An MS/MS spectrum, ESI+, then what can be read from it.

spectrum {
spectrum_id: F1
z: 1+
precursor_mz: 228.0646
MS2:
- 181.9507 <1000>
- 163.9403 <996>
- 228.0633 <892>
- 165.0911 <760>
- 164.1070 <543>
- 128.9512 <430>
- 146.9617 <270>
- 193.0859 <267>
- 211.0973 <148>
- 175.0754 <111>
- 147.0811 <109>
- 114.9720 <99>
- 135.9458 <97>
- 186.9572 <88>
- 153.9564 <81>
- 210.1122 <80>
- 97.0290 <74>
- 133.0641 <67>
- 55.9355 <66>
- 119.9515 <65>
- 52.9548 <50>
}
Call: Ion formula C11H11NNaO3+; adduct and structure open. This ion alone may not settle the call. Some main peaks are unassigned, so the spectrum may be mixed. Elutes at 16.5 min.

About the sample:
Species: Streptomyces coelicolor
Mass spectrometer: Diones UltiMate 3000
Preparation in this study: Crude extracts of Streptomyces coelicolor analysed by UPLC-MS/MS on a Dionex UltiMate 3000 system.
Data set: Streptomyces data August 2019
Keywords: Streptomyces
Repository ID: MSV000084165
